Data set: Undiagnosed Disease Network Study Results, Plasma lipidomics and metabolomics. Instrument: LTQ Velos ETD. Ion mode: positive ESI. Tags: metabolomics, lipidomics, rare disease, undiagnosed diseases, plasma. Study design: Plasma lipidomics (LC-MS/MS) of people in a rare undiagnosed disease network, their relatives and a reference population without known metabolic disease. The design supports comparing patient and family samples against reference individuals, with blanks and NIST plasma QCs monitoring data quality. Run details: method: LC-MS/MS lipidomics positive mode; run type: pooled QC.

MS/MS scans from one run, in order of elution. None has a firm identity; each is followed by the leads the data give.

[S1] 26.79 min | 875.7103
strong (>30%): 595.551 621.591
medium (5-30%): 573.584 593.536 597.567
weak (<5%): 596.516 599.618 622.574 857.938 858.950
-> Composition C55H96NaO6+; not identified further. This scan alone may not settle the call.

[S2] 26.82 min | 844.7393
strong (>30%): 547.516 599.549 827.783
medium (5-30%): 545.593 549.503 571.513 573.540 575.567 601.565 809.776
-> Tentative composition C53H98NO6+. This scan alone may not settle the call. Much of the strong signal is not assigned to this ion.

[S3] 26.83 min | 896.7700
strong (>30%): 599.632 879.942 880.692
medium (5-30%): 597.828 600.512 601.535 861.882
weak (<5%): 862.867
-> Tentative composition C57H102NO6+. This scan alone may not settle the call. Much of the strong signal is not assigned to this ion.

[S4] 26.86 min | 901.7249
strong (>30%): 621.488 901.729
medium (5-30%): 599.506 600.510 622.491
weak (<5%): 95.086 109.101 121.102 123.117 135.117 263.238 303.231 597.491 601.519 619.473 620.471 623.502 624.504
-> Tentative composition C57H98NaO6+.

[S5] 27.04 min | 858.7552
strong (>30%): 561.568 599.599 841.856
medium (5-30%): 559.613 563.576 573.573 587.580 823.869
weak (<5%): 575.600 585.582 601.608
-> Tentative composition C54H100NO6+.

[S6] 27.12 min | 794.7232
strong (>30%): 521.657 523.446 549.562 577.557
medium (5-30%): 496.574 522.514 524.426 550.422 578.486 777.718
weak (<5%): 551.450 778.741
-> Composition C49H96NO6+; not identified further. This scan alone may not settle the call.

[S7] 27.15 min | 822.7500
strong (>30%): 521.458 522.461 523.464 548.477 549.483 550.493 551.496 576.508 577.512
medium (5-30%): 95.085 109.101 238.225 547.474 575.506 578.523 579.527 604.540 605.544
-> Tentative composition C51H98NO6+. What was isolated is the M+2 isotope of that ion.

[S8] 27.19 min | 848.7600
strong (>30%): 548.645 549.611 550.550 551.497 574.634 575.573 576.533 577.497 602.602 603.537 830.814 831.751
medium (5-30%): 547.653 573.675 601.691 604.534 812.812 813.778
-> Tentative composition C53H100NO6+. What was isolated is the M+2 isotope of that ion.

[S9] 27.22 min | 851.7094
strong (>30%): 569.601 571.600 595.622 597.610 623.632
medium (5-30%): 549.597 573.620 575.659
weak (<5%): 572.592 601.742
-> Composition C53H96NaO6+; not identified further. This scan alone may not settle the call.

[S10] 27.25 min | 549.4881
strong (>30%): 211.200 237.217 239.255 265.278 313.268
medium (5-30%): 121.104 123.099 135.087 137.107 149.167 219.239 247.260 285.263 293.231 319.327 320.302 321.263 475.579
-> Tentative composition C35H65O4+.

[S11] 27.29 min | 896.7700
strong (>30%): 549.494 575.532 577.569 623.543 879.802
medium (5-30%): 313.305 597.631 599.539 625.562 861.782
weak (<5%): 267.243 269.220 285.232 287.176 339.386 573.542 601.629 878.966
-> Tentative composition C57H102NO6+.

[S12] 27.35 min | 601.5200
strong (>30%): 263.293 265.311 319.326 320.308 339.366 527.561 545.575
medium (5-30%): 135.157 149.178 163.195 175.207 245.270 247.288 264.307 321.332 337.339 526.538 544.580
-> Tentative composition C39H69O4+. This scan alone may not settle the call.

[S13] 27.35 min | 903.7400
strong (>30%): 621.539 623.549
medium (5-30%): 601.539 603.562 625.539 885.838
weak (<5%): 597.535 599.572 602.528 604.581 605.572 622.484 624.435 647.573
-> Composition C57H100NaO6+; not identified further. This scan alone may not settle the call.

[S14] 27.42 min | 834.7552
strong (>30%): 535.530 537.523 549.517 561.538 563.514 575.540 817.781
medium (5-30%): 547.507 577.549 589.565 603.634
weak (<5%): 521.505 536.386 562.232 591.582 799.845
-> Tentative composition C52H100NO6+.

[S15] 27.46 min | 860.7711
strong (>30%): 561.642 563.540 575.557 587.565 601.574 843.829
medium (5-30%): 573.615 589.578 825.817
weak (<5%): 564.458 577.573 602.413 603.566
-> Composition C54H102NO6+; not identified further. This scan alone may not settle the call.
